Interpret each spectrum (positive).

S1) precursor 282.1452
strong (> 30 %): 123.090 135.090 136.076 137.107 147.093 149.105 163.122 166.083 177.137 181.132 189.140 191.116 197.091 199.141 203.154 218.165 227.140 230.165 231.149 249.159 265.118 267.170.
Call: Losses from the precursor: NH3 to 265.118. Small ions: 137.107 C8H13N2+. No confident formula. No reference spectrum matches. Retention 2.1 min.

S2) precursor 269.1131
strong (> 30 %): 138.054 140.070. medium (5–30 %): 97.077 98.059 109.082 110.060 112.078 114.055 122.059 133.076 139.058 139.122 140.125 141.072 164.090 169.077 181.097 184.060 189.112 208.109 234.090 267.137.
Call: C12H17N2O5+; most likely C12H16N2O5 as [M+H]+. No structure assigned. Retention 2.2 min.
Peak formulas, by exact mass: 97.077 C5H9N2+ loss of C7H8O5; 98.059 C5H8NO+ loss of C7H9NO4; 110.060 C6H8NO+ loss of C6H9NO4; 114.055 C5H8NO2+ loss of C7H9NO3; 122.059 C7H8NO+ loss of C5H9NO4; 133.076 C8H9N2+ loss of C4H8O5; 138.054 C7H8NO2+ loss of C5H9NO3; 139.122 C8H15N2+ loss of C4H2O5; 140.070 C7H10NO2+ loss of C5H7NO3; 164.090 C6H14NO4+ loss of C6H3NO; 169.077 C11H9N2+ loss of CH8O5; 181.097 C9H13N2O2+ loss of C3H4O3; 184.060 C8H10NO4+ loss of C4H7NO

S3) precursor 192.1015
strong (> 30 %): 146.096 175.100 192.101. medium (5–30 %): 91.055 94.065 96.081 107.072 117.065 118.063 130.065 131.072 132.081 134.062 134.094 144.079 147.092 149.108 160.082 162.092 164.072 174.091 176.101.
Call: The ion is C11H14NO2+. Retention 2.3 min.

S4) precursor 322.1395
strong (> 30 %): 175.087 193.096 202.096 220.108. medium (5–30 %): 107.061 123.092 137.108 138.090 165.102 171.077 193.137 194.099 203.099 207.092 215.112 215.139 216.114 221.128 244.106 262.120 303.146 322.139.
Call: Ion formula probably C15H20N3O5+. Retention 2.3 min.
Peak formulas, by exact mass: 107.061 C6H7N2+; 123.092 C7H11N2+ loss of C8H9NO5; 137.108 C8H13N2+ loss of C7H7NO5; 138.090 C8H12NO+ loss of C7H8N2O4; 165.102 C9H13N2O+ loss of C6H7NO4; 171.077 C10H9N3+•; 175.087 C10H11N2O+ loss of C5H9NO4; 193.096 C10H13N2O2+ loss of C5H7NO3; 202.096 C11H12N3O+ loss of C4H8O4; 207.092 C14H11N2+ loss of CH9NO5; 220.108 C11H14N3O2+ loss of C4H6O3; 221.128 C12H17N2O2+ loss of C3H3NO3; 244.106 C13H14N3O2+ loss of C2H6O3; 322.139 precursor
Candidates for C15H19N3O5 [M+H]+, with the chance of each: CC(=O)NC1=NC2(C(C)=O)C(OC(C)=O)C=C(C)CC2C(=O)N1, p=18%; other, p=82%

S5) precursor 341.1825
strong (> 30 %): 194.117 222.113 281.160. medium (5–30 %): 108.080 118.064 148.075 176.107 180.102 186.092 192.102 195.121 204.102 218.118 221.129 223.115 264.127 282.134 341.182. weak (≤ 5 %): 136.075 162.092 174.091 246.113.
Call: Losses from the precursor: C2H4O2 to 281.160. Small ions: 108.080 C7H10N+. Tentative formulas, best first: C15H25N4O5+ 0.45. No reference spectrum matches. Retention 2.3 min.

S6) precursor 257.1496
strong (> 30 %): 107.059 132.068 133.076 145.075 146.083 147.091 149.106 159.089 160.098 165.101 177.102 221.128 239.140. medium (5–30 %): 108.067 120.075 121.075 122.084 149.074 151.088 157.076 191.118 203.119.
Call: [M+H]+ of C12H20N2O4; a weak lead is 4-[5-(3,4-dihydroxybutyl)pyrazin-2-yl]butane-1,2-diol, OCC(O)CCc1cnc(CCC(O)CO)cn1 or something close to it. Retention 2.3 min.
Peak formulas, by exact mass: 107.059 C6H7N2+ loss of C6H14O4; 108.067 C6H8N2+•; 121.075 C7H9N2+ loss of C5H12O4; 122.084 C7H10N2+•; 132.068 C8H8N2+•; 133.076 C8H9N2+ loss of C4H12O4; 145.075 C9H9N2+ loss of C3H12O4; 146.083 C9H10N2+•; 147.091 C9H11N2+ loss of C3H10O4; 149.106 C9H13N2+ loss of C3H8O4; 157.076 C10H9N2+ loss of C2H12O4; 160.098 C7H14NO3+ loss of C5H7NO; 165.101 C9H13N2O+ loss of C3H8O3; 177.102 C10H13N2O+ loss of C2H8O3; 191.118 C11H15N2O+ loss of CH6O3; 221.128 C12H17N2O2+ loss of 2 H2O; 239.140 C12H19N2O3+ loss of H2O
Candidates for C12H20N2O4 [M+H]+, with the chance of each: 4-[5-(3,4-dihydroxybutyl)pyrazin-2-yl]butane-1,2-diol, OCC(O)CCc1cnc(CCC(O)CO)cn1, p=15%; other, p=85%

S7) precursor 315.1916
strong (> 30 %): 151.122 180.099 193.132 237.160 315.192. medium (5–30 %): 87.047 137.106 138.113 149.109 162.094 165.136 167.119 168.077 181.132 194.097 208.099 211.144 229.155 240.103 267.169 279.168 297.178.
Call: Tentative formulas, best first: C15H27N2O5+ 0.79. If right, neutral C15H26N2O5, [M+H]+. Assuming C15H27N2O5+: main product ions: 297.178 C15H25N2O4+, 279.168 C15H23N2O3+, 267.169 C14H23N2O3+, 237.160 C13H21N2O2+, 229.155 C11H21N2O3+, 211.144 C11H19N2O2+, 193.132 C11H17N2O+, 181.132 C10H17N2O+, 167.119 C9H15N2O+, 151.122 C9H15N2+. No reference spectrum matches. Retention 2.3 min.

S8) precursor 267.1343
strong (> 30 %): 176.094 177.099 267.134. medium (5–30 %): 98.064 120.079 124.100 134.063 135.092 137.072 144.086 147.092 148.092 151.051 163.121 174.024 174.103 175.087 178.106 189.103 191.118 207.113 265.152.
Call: Ion formula probably C13H19N2O4+. The call may need more than this one scan. Retention 2.4 min.
Peak formulas, by exact mass: 135.092 C8H11N2+ loss of C5H8O4; 137.072 C7H9N2O+ loss of C6H10O3; 147.092 C9H11N2+ loss of C4H8O4; 151.051 C7H7N2O2+ loss of C6H12O2; 174.103 C12H14O+•; 175.087 C10H11N2O+ loss of C3H8O3; 176.094 C10H12N2O+•; 178.106 C7H16NO4+ loss of C6H3N; 189.103 C11H13N2O+ loss of C2H6O3; 191.118 C11H15N2O+ loss of C2H4O3; 207.113 C11H15N2O2+ loss of C2H4O2; 267.134 precursor

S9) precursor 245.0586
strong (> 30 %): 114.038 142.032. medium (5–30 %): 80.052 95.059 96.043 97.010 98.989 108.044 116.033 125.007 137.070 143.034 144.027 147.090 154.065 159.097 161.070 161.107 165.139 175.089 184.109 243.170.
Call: Ion formula probably C9H13N2O4S+. Retention 2.4 min.
Peak formulas, by exact mass: 95.059 C5H7N2+ loss of C4H6O4S; 97.010 C5H5S+ loss of C4H8N2O4; 98.989 C4H3OS+ loss of C5H10N2O3; 108.044 C6H6NO+ loss of C3H7NO3S; 114.038 C5H8NS+ loss of C4H5NO4; 116.033 C4H6NO3+ loss of C5H7NOS; 137.070 C7H9N2O+ loss of C2H4O3S; 142.032 C6H8NOS+ loss of C3H5NO3; 161.070 C9H9N2O+ loss of H4O3S

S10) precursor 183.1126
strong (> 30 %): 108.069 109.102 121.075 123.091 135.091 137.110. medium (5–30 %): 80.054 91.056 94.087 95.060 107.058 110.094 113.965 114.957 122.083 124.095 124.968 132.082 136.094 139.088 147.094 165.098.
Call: C9H15N2O2+; most likely C9H14N2O2 as [M+H]+. No structure assigned. Retention 2.4 min.

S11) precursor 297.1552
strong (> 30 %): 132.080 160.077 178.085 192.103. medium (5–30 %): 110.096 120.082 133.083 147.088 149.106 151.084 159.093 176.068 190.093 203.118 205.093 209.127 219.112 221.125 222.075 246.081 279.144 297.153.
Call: Losses from the precursor: H2O to 279.144. Small ions: 132.080 C9H10N+, 110.096 C7H12N+. No confident formula. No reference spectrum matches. Retention 2.4 min.

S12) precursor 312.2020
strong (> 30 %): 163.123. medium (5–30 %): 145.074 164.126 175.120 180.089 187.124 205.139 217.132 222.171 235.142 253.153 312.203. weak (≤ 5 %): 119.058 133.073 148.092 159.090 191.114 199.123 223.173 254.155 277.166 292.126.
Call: No confident formula. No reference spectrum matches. Retention 2.5 min.

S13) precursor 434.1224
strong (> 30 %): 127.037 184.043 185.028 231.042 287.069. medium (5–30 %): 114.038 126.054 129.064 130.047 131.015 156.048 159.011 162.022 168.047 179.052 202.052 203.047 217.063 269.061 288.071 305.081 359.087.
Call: C16H24N3O9S+; most likely C16H23N3O9S as [M+H]+. No structure assigned. Retention 2.5 min.
Peak formulas, by exact mass: 114.038 C5H8NS+; 126.054 C6H8NO2+; 127.037 C4H5N3O2+•; 131.015 C5H7O2S+; 156.048 C7H10NOS+; 159.011 C6H7O3S+; 162.022 C5H8NO3S+; 168.047 C8H10NOS+; 179.052 C10H11OS+; 184.043 C8H10NO2S+; 185.028 C4H9O8+; 202.052 C8H12NO3S+; 203.047 C7H11N2O3S+; 231.042 C8H11N2O4S+; 269.061 C7H13N2O9+ loss of C9H11NS; 287.069 C11H15N2O5S+ loss of C5H9NO4; 305.081 C11H17N2O6S+ loss of C5H7NO3

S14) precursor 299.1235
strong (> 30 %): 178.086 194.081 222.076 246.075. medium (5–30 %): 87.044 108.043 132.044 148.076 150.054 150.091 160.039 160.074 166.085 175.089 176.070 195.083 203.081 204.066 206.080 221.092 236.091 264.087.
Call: Ion formula probably C13H19N2O6+. Retention 2.5 min.
Peak formulas, by exact mass: 87.044 C4H7O2+; 108.043 C6H6NO+ loss of C7H13NO5; 132.044 C8H6NO+ loss of C5H13NO5; 148.076 C9H10NO+ loss of C4H9NO5; 150.054 C8H8NO2+ loss of C5H11NO4; 150.091 C9H12NO+ loss of C4H7NO5; 160.039 C9H6NO2+ loss of C4H13NO4; 166.085 C9H12NO2+ loss of C4H7NO4; 176.070 C10H10NO2+ loss of C3H9NO4; 178.086 C10H12NO2+ loss of C3H7NO4; 194.081 C10H12NO3+ loss of C3H7NO3; 203.081 C11H11N2O2+ loss of C2H8O4; 204.066 C11H10NO3+ loss of C2H9NO3; 206.080 C11H12NO3+ loss of C2H7NO3; 221.092 C11H13N2O3+ loss of C2H6O3; 222.076 C11H12NO4+ loss of C2H7NO2; 236.091 C12H14NO4+ loss of CH5NO2; 246.075 C13H12NO4+ loss of 2 H2O + NH3; 264.087 C13H14NO5+ loss of H2O + NH3

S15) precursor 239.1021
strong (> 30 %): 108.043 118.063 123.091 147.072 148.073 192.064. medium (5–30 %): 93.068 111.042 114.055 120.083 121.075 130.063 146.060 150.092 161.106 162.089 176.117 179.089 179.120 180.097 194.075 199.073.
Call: Ion formula probably C11H15N2O4+. Retention 2.5 min.

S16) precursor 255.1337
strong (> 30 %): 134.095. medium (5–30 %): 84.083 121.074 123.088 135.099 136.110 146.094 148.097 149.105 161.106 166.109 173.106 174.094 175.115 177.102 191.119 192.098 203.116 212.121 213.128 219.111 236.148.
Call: Ion formula probably C12H19N2O4+. Retention 2.7 min.
Peak formulas, by exact mass: 134.095 C9H12N+ loss of C3H7NO4; 148.097 C6H14NO3+ loss of C6H5NO; 161.106 C10H13N2+ loss of C2H6O4; 166.109 C9H14N2O+•; 173.106 C11H13N2+ loss of CH6O4; 177.102 C10H13N2O+ loss of C2H6O3

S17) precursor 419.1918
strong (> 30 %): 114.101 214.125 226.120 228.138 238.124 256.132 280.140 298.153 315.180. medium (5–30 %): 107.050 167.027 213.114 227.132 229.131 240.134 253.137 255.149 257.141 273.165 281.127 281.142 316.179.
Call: Small ions: 107.050 C7H7O+. No confident formula. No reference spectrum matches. Retention 2.7 min.

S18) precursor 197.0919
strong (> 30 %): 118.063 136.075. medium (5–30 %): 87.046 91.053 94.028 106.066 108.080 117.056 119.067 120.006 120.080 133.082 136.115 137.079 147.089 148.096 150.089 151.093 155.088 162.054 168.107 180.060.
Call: Ion formula probably C9H13N2O3+. The call may need more than this one scan. Retention 2.7 min.
Peak formulas, by exact mass: 91.053 C7H7+ loss of C2H6N2O3; 94.028 C5H4NO+ loss of C4H9NO2; 106.066 C7H8N+ loss of C2H5NO3; 108.080 C7H10N+ loss of C2H3NO3; 117.056 C5H9O3+ loss of C4H4N2; 120.080 C8H10N+ loss of CH3NO3; 136.075 C8H10NO+ loss of CH3NO2; 162.054 C9H8NO2+ loss of H2O + NH3

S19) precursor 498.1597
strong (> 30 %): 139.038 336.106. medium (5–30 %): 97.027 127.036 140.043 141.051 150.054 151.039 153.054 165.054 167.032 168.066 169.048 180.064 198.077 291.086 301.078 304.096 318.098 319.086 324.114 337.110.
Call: C22H28NO12+; most likely C22H27NO12 as [M+H]+. No structure assigned. Retention 2.7 min.
Peak formulas, by exact mass: 97.027 C5H5O2+; 139.038 C7H7O3+; 150.054 C8H8NO2+; 151.039 C8H7O3+; 153.054 C8H9O3+; 165.054 C9H9O3+; 168.066 C8H10NO3+; 180.064 C9H10NO3+; 291.086 C15H15O6+; 301.078 C9H17O11+ loss of C13H11NO; 304.096 C19H14NO3+ loss of C3H14O9; 318.098 C16H16NO6+ loss of C6H12O6; 319.086 C9H19O12+ loss of C13H9N; 336.106 C16H18NO7+ loss of C6H10O5

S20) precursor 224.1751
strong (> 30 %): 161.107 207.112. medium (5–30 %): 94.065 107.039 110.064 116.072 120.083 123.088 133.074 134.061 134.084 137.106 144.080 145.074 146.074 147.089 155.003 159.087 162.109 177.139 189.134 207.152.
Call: Small ions: 94.065 C6H8N+. No confident formula. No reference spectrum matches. Retention 2.8 min.

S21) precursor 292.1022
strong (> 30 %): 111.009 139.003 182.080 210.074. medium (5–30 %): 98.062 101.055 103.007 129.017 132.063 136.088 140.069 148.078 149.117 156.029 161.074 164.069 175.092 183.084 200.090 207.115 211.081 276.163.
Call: Ion formula probably C11H18NO8+. Retention 2.8 min.
Peak formulas, by exact mass: 129.017 C5H5O4+ loss of C6H13NO4; 156.029 C6H6NO4+ loss of C5H12O4; 182.080 C9H12NO3+ loss of C2H6O5; 200.090 C9H14NO4+ loss of C2H4O4; 211.081 C7H15O7+ loss of C4H3NO
Candidates for C11H17NO8 [M+H]+, with the chance of each: neodysiherbaine A, NC(CC1(C(=O)O)CC2OCC(O)C(O)C2O1)C(=O)O, p=14%; other, p=86%

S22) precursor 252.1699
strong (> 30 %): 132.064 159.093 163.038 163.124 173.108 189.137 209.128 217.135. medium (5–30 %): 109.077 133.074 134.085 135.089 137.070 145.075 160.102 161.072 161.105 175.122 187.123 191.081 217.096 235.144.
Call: Losses from the precursor: NH3 to 235.144, C3H9NO2 to 161.105. Small ions: 109.077 C6H9N2+. No confident formula. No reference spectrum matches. Retention 2.8 min.

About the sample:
Species: Solanum tuberosum
Mass spectrometer: maXis Impact
Preparation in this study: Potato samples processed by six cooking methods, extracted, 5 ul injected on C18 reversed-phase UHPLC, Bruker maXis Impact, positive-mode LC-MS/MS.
Run details: strain: Purple Majesty; treatment: Chips; flesh color: Purple; material: potato tuber; method: C18 reversed-phase, positive polarity, maXis Impact
Dataset: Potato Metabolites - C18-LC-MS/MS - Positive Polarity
